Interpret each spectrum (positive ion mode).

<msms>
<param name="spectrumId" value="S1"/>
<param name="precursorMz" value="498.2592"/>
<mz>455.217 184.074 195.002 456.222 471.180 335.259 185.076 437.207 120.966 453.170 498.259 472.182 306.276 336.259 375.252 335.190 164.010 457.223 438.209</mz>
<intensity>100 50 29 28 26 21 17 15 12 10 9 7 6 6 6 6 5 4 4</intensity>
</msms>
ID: A weak lead: LPE 18:3, C23H42NO7P, [M+Na]+. Estimated probability 0.62. Retention time: 6.5 min.
Assigned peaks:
  306.276 C18H37NNaO+
  335.259 C21H35O3+
  437.207 C21H35NaO6P+ loss of C2H7NO
  455.217 C21H37NaO7P+ loss of C2H5N
  498.259 C23H42NNaO7P+ precursor

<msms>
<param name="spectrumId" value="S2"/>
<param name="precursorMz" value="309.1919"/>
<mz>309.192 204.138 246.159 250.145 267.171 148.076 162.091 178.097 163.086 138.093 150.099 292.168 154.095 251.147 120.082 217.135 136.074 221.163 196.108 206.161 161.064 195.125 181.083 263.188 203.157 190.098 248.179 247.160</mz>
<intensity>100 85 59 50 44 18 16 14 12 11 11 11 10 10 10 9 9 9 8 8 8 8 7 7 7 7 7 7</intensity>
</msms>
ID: Ion formula probably C15H25N4O3+. Estimated probability 0.54. Retention time: 3.4 min.
Assigned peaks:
  120.082 C8H10N+
  136.074 C6H8N4+•
  148.076 C9H10NO+
  162.091 C10H12NO+
  163.086 C9H11N2O+
  178.097 C9H12N3O+
  190.098 C10H12N3O+
  195.125 C9H15N4O+
  196.108 C9H14N3O2+
  204.138 C13H18NO+
  250.145 C14H20NO3+ loss of CH5N3
  267.171 C14H23N2O3+ loss of CH2N2
  309.192 C15H25N4O3+ precursor

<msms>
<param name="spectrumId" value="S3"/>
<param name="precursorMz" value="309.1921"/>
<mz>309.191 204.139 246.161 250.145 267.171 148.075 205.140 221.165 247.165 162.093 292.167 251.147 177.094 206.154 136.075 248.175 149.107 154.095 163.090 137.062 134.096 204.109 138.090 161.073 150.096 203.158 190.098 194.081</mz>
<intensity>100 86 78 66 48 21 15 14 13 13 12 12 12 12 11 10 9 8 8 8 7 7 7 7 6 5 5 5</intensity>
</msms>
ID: Ion formula probably C15H25N4O3+. Retention time: 3.7 min.

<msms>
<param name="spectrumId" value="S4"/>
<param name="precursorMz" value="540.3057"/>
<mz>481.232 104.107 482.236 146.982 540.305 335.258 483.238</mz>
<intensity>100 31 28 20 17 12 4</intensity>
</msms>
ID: C26H48NNaO7P+; most likely C26H48NO7P as [M+Na]+. No structure assigned. Class: Glycerophospholipids. Estimated probability 0.97. Retention time: 6.5 min.
Assigned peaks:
  104.107 C5H14NO+
  146.982 C2H5NaO4P+
  335.258 C21H35O3+
  481.232 C23H39NaO7P+ loss of C3H9N
  540.305 C26H48NNaO7P+ precursor

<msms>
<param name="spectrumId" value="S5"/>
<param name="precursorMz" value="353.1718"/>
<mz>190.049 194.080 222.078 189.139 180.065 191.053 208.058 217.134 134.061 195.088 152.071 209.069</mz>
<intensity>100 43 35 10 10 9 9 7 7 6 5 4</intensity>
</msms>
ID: Ion formula probably C20H26NaO4+. This ion alone may not settle the call. Much of the strong signal is not assigned to this ion. Retention time: 4.4 min.

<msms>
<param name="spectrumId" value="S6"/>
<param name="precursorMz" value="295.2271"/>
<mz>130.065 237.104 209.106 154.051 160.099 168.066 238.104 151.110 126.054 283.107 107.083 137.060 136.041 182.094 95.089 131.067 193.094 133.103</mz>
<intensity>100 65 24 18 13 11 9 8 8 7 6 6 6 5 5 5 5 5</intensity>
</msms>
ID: Ion formula C18H31O3+; adduct and structure open. A better scan would help confirm this. Much of the strong signal is not assigned to this ion. Retention time: 5.2 min.

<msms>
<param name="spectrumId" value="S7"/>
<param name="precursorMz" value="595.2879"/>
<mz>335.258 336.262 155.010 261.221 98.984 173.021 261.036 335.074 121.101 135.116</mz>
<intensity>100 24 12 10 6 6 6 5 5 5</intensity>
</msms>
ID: Probably LPI 18:3, C27H47O12P, as [M+H]+. Estimated probability 0.78. Retention time: 6.3 min.
Assigned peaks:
  98.984 H4O4P+
  121.101 C9H13+
  135.116 C10H15+
  155.010 C3H8O5P+
  173.021 C3H10O6P+
  261.036 C6H14O9P+
  261.221 C18H29O+
  335.074 C9H20O11P+
  335.258 C21H35O3+

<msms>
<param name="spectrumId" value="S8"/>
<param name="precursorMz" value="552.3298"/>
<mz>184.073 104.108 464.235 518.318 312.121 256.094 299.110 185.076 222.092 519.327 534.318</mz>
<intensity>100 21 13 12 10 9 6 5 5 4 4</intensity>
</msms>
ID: A weak lead: LPC 18:2;O2, C26H50NO9P, [M+H]+. Estimated probability 0.90. Retention time: 6.0 min.
Assigned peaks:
  104.108 C5H14NO+
  184.073 C5H15NO4P+
  222.092 C15H12NO+
  256.094 C8H19NO6P+
  312.121 C11H23NO7P+
  534.318 C26H49NO8P+ loss of H2O

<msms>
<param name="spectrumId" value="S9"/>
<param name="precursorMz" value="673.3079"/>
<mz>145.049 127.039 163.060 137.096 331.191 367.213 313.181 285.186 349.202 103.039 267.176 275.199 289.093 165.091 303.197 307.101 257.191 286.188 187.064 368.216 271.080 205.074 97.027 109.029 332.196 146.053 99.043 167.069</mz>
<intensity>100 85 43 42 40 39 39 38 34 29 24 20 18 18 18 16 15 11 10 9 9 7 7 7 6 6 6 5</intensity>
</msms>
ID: C32H49O15+; most likely C32H48O15 as [M+H]+. No structure assigned. Estimated probability 0.81. Retention time: 4.2 min.
Assigned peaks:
  103.039 C4H7O3+
  109.029 C6H5O2+
  127.039 C6H7O3+
  137.096 C9H13O+
  145.049 C6H9O4+
  163.060 C6H11O5+
  165.091 C10H13O2+
  167.069 C9H11O3+
  257.191 C18H25O+
  285.186 C19H25O2+
  303.197 C19H27O3+
  313.181 C20H25O3+
  331.191 C20H27O4+
  349.202 C20H29O5+
  367.213 C20H31O6+

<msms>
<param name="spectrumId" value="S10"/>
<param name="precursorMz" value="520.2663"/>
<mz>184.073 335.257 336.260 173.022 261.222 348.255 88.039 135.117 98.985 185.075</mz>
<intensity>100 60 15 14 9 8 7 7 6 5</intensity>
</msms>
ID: Probably LPS 18:3, C24H42NO9P, as [M+H]+. Estimated probability 0.75. Retention time: 6.4 min.
Assigned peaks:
  88.039 C3H6NO2+
  98.985 H4O4P+
  135.117 C10H15+
  173.022 C3H10O6P+
  184.073 C5H15NO4P+
  261.222 C18H29O+
  335.257 C21H35O3+

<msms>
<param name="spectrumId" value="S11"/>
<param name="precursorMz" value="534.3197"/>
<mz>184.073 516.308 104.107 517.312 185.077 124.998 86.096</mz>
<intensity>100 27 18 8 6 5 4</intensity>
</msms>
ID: A weak lead: LPC 18:3;O, C26H48NO8P, [M+H]+. Estimated probability 0.50. Retention time: 5.5 min.
Assigned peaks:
  86.096 C5H12N+
  104.107 C5H14NO+
  184.073 C5H15NO4P+
  516.308 C26H47NO7P+ loss of H2O

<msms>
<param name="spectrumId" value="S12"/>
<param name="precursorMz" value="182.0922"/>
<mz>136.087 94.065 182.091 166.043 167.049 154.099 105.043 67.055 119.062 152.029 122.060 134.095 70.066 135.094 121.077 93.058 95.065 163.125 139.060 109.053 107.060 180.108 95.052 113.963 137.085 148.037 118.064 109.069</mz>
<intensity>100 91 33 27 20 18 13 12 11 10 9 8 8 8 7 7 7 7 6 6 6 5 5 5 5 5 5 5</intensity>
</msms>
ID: Ion formula probably C8H12N3O2+. May be an in-source fragment. Estimated probability 0.87. Retention time: 0.4 min.
Assigned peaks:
  70.066 C4H8N+
  94.065 C6H8N+ loss of C2H4N2O2
  107.060 C6H7N2+ loss of C2H5NO2
  122.060 C7H8NO+ loss of CH4N2O
  136.087 C7H10N3+ loss of CH2O2
  182.091 C8H12N3O2+ precursor

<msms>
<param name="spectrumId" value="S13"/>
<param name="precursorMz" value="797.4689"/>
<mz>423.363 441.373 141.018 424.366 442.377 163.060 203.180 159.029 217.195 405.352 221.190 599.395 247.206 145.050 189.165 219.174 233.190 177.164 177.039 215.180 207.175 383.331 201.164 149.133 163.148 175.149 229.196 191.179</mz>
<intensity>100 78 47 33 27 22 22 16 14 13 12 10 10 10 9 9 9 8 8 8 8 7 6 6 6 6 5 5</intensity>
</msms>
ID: [M+H]+ of C42H68O14; a weak lead is Soyasaponin III, CC1(C)CC(O)C2(C)CCC3(C)C(=CCC4C5(C)CCC(OC6OC(C(=O)O)C(O)C(O)C6OC6OC(CO)C(O)C(O)C6O)C(C)(CO)C5CCC43C)C2C1 or something close to it. Estimated probability 0.69. Retention time: 5.9 min.
Assigned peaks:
  141.018 C6H5O4+
  145.050 C6H9O4+
  149.133 C11H17+
  159.029 C6H7O5+
  163.060 C6H11O5+
  163.148 C12H19+
  175.149 C13H19+
  177.039 C6H9O6+
  177.164 C13H21+
  189.165 C14H21+
  191.179 C14H23+
  201.164 C15H21+
  203.180 C15H23+
  207.175 C14H23O+
  215.180 C16H23+
  217.195 C16H25+
  219.174 C15H23O+
  221.190 C15H25O+
  229.196 C17H25+
  233.190 C16H25O+
  247.206 C17H27O+
  383.331 C27H43O+
  405.352 C30H45+
  423.363 C30H47O+
  441.373 C30H49O2+
  599.395 C36H55O7+
Structure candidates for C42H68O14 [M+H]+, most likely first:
  Soyasaponin III, CC1(C)CC(O)C2(C)CCC3(C)C(=CCC4C5(C)CCC(OC6OC(C(=O)O)C(O)C(O)C6OC6OC(CO)C(O)C(O)C6O)C(C)(CO)C5CCC43C)C2C1, p=0.69
  CC1(C)CC2C3=CCC4C5(C)CCC(OC6OC(C(=O)O)C(O)C(O)C6OC6OC(CO)C(O)C(O)C6O)C(C)(CO)C5CCC4(C)C3(C)CCC2(C)CC1O, p=0.07
  not listed, p=0.24

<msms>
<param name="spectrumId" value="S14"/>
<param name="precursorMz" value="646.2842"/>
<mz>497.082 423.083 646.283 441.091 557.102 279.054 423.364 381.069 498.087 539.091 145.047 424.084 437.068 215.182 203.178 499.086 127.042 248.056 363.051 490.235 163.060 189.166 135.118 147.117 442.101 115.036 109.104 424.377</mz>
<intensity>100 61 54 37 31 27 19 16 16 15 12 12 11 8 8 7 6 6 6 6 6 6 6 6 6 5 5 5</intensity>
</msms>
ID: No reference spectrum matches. No confident formula. Fragments with one fitting formula: 163.060 C6H11O5+, 147.117 C11H15+. Retention time: 4.5 min.

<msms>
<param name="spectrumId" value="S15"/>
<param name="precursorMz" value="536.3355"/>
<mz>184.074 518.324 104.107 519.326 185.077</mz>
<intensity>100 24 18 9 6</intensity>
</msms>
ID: C26H51NO8P+; most likely C26H50NO8P as [M+H]+. No structure assigned. Class: Glycerophospholipids. Estimated probability 0.80. Retention time: 5.8 min.
Assigned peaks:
  104.107 C5H14NO+
  184.074 C5H15NO4P+
  518.324 C26H49NO7P+ loss of H2O

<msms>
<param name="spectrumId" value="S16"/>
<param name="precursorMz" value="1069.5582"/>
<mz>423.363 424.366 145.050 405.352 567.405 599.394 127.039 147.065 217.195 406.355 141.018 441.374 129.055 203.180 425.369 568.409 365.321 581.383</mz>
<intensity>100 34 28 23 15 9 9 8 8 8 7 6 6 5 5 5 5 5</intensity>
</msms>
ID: [M+H]+ of C54H84O21; probably Soyasaponin bg, CC1=C(O)C(=O)CC(OC2CC(C)(C)CC3C4=CCC5C6(C)CCC(OC7OC(C(=O)O)C(O)C(O)C7OC7OC(CO)C(O)C(O)C7OC7OC(C)C(O)C(O)C7O)C(C)(CO)C6CCC5(C)C4(C)CCC23C)O1 or a near isomer. Estimated probability 0.72. Retention time: 6.1 min.
Assigned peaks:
  127.039 C6H7O3+
  129.055 C6H9O3+
  141.018 C6H5O4+
  145.050 C6H9O4+
  147.065 C6H11O4+
  203.180 C15H23+
  217.195 C16H25+
  365.321 C27H41+
  405.352 C30H45+
  423.363 C30H47O+
  441.374 C30H49O2+
  599.394 C36H55O7+
Structure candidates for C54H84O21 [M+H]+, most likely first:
  Soyasaponin bg, CC1=C(O)C(=O)CC(OC2CC(C)(C)CC3C4=CCC5C6(C)CCC(OC7OC(C(=O)O)C(O)C(O)C7OC7OC(CO)C(O)C(O)C7OC7OC(C)C(O)C(O)C7O)C(C)(CO)C6CCC5(C)C4(C)CCC23C)O1, p=0.72
  not listed, p=0.28

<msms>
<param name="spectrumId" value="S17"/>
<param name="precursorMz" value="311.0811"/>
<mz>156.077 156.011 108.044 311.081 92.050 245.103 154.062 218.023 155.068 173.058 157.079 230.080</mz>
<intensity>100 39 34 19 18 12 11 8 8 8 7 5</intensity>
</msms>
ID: [M+H]+ of C12H14N4O4S, probably Sulfadimethoxine, COc1cc(NS(=O)(=O)c2ccc(N)cc2)nc(OC)n1. Estimated probability 0.79. Retention time: 4.3 min.
Assigned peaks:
  92.050 C6H6N+
  108.044 C6H6NO+
  154.062 C6H8N3O2+
  156.011 C6H6NO2S+
  156.077 C6H10N3O2+
  218.023 C6H8N3O4S+ loss of C6H7N
  245.103 C12H13N4O2+ loss of H2O2S
  311.081 C12H15N4O4S+ precursor
Structure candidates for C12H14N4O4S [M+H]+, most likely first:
  Sulfadimethoxine, COc1cc(NS(=O)(=O)c2ccc(N)cc2)nc(OC)n1, p=0.79
  sulphamoprine, COc1cc(OC)nc(NS(=O)(=O)c2ccc(N)cc2)n1, p=0.09
  Sulfadoxine, COc1ncnc(NS(=O)(=O)c2ccc(N)cc2)c1OC, p=0.05
  not listed, p=0.07

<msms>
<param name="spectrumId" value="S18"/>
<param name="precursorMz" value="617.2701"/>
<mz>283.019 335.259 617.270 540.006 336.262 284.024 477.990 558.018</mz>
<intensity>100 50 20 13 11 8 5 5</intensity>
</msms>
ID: C27H47NaO12P+; most likely C27H47O12P as [M+Na]+. No structure assigned. Estimated probability 0.96. Retention time: 6.2 min.
Assigned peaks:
  283.019 C6H13NaO9P+
  335.259 C21H35O3+
  617.270 C27H47NaO12P+ precursor

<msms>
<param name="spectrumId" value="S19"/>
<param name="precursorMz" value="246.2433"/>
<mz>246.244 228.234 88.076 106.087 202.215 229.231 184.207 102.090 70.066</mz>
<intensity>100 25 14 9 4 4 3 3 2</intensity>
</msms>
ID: Ion formula C14H32NO2+; adduct and structure open. A better scan would help confirm this. Retention time: 5.1 min.

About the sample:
Source given for the study: food metagenome
Acquired on: maXis
Sample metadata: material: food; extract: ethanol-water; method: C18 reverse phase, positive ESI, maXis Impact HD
Title: GFOP - Food - Plate1-26;28
Repository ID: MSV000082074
